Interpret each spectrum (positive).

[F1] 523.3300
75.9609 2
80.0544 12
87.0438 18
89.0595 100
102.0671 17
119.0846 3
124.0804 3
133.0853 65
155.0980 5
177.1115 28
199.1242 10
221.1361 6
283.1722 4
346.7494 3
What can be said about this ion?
By mass alone: 133.0853 C6H13O3+, 89.0595 C4H9O2+, 87.0438 C4H7O2+. No formula scored well. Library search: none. RT = 375 s

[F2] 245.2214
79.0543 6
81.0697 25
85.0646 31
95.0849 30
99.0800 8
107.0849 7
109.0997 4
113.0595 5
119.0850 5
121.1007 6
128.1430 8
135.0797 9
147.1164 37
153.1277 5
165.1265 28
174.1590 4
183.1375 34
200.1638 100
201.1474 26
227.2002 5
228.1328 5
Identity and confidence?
Precursor loses C2H7N to 200.1638. By mass alone: 128.1430 C8H18N+, 99.0800 C6H11O+, 95.0849 C7H11+, 85.0646 C5H9O+. Candidate ion formulas, none certain: C13H29N2O2+ (56% of fragment height). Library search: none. RT = 381 s

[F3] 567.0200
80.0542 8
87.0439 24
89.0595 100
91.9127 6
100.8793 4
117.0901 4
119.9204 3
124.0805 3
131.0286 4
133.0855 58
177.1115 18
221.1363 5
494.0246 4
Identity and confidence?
By mass alone: 133.0855 C6H13O3+, 89.0595 C4H9O2+, 87.0439 C4H7O2+. No formula scored well. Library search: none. RT = 382 s

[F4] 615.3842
86.0961 10 C5H12N+
98.0597 60 C5H8NO+
100.1117 62 C6H14N+
114.0908 6 C6H12NO+
126.0546 52 C6H8NO2+
142.0858 10 C7H12NO2+
181.1707 2
195.1476 3
207.1483 6 C12H19N2O+
209.1644 15 C12H21N2O+
211.1437 13 C11H19N2O2+
225.1591 42 C12H21N2O2+
338.2422 100 C18H32N3O3+
597.3745 2
What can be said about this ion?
Ion formula probably C32H51N6O6+. (p = 0.81). RT = 383 s

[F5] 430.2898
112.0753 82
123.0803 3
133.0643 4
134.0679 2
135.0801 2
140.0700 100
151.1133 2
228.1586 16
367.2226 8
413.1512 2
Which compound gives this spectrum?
By mass alone: 140.0700 C7H10NO2+, 112.0753 C6H10NO+. Candidate ion formulas, none certain: C21H40N3O6+ (80% of fragment height). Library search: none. RT = 390 s

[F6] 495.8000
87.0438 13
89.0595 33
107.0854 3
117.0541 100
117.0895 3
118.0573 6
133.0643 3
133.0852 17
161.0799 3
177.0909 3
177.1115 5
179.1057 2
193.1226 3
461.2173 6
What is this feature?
By mass alone: 133.0852 C6H13O3+, 117.0541 C5H9O3+, 89.0595 C4H9O2+, 87.0438 C4H7O2+. No formula scored well. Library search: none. RT = 394 s

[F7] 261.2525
81.0698 10 C6H9+
83.0854 10 C6H11+
93.0697 2
95.0853 3
97.0645 6 C6H9O+
97.1009 9 C7H13+
107.0851 6 C8H11+
109.1001 3
111.0799 2
115.0750 3
121.1008 6 C9H13+
125.0958 6 C8H13O+
143.1070 2
163.1477 56
181.1579 41
198.1844 34 C12H24NO+ loss of C2H9NO
199.1689 14
216.1952 100 C12H26NO2+ loss of C2H7N
Annotation?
Ion formula probably C14H33N2O2+. (p = 0.53). RT = 405 s

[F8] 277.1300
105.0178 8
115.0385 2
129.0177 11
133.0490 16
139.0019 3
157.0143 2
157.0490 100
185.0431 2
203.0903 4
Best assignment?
No formula scored well. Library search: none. RT = 407 s

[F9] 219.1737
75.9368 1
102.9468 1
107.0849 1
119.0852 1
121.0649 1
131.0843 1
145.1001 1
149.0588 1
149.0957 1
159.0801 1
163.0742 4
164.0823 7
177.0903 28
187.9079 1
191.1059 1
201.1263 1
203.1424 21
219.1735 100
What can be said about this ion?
The ion is C15H23O+. RT = 411 s

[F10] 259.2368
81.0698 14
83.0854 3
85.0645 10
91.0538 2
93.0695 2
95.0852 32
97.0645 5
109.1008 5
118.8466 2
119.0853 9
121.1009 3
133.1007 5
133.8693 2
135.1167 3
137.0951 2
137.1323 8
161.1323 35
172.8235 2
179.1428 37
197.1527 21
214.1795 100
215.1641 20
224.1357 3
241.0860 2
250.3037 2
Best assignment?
Precursor loses C2H7N to 214.1795. By mass alone: 85.0645 C5H9O+. Candidate ion formulas, none certain: C14H31N2O2+ (64% of fragment height). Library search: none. RT = 434 s

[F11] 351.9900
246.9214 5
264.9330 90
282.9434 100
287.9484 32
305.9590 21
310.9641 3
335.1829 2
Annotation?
Likely inorganic or metal-containing ion. (p = 0.80). RT = 444 s

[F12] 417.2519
107.0850 1
171.1163 1
198.1273 1 C14H16N+
225.1270 1
229.1220 1
357.2329 10
370.2008 1
371.2104 21 C25H27N2O+ loss of C2H6O
385.2266 5 C26H29N2O+ loss of CH4O
386.2339 7 C26H30N2O+•
387.2027 1
387.2478 1
399.2142 1
417.2525 100 C27H33N2O2+ (precursor)
Identity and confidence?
C27H33N2O2+; most likely C27H32N2O2 as [M+H]+. No structure assigned. (p = 0.72). RT = 462 s

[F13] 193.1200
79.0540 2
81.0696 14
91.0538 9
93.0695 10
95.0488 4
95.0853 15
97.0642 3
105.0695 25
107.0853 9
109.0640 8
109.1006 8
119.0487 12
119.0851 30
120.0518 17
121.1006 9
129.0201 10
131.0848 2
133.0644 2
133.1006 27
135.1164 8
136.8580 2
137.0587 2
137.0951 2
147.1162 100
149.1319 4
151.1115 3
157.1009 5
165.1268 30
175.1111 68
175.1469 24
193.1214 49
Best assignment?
By mass alone: 165.1268 C11H17O+, 147.1162 C11H15+, 135.1164 C10H15+, 133.1006 C10H13+, 121.1006 C9H13+, 119.0851 C9H11+, 109.1006 C8H13+, 109.0640 C7H9O+, 105.0695 C8H9+, 95.0853 C7H11+, 93.0695 C7H9+, 91.0538 C7H7+, 81.0696 C6H9+. No formula scored well. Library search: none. RT = 477 s

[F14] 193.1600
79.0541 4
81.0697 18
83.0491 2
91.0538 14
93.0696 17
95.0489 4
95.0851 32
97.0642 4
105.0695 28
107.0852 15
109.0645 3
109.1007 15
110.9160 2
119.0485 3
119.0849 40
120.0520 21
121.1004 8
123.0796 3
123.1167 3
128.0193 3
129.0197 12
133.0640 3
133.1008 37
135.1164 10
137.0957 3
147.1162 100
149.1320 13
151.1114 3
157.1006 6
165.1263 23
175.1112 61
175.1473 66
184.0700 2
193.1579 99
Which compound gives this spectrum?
By mass alone: 149.1320 C11H17+, 147.1162 C11H15+, 135.1164 C10H15+, 133.1008 C10H13+, 119.0849 C9H11+, 109.1007 C8H13+, 107.0852 C8H11+, 105.0695 C8H9+, 95.0851 C7H11+, 93.0696 C7H9+, 91.0538 C7H7+, 81.0697 C6H9+. No formula scored well. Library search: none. RT = 479 s

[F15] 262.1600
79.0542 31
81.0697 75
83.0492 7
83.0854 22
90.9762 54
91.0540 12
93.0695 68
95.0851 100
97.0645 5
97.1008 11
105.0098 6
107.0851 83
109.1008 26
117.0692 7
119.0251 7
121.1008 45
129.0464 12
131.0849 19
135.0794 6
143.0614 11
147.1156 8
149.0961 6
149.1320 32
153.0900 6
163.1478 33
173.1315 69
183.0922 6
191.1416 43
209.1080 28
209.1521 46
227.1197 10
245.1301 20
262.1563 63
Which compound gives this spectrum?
By mass alone: 173.1315 C13H17+, 149.1320 C11H17+, 147.1156 C11H15+, 131.0849 C10H11+, 117.0692 C9H9+, 109.1008 C8H13+, 107.0851 C8H11+, 97.1008 C7H13+, 97.0645 C6H9O+, 95.0851 C7H11+, 91.0540 C7H7+, 83.0854 C6H11+, 83.0492 C5H7O+, 81.0697 C6H9+, 79.0542 C6H7+. No formula scored well. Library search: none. RT = 485 s

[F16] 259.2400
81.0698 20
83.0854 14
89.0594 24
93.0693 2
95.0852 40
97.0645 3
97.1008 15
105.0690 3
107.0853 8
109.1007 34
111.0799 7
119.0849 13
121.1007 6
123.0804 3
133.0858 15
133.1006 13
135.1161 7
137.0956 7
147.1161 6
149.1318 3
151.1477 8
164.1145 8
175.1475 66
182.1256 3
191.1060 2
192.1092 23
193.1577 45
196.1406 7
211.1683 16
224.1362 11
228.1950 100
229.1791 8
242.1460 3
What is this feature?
By mass alone: 151.1477 C11H19+, 147.1161 C11H15+, 135.1161 C10H15+, 133.1006 C10H13+, 121.1007 C9H13+, 119.0849 C9H11+, 109.1007 C8H13+, 107.0853 C8H11+, 97.1008 C7H13+, 95.0852 C7H11+, 83.0854 C6H11+, 81.0698 C6H9+. No formula scored well. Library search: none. RT = 487 s

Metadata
Source given for the study: environmental samples
Mass spectrometer: Q Exactive
Preparation in this study: Soil water solid phase extraction (PPL), eluted with methanol; reverse phase C18 LC-MS/MS, Q Exactive, positive electrospray.
Sample metadata: extract: solid phase extraction (PPL), methanol; material: soil dissolved organic matter; method: C18 reverse phase, positive mode, Q Exactive; setting: Amazon rain-forest soil
Dataset: Soil DOM
Repository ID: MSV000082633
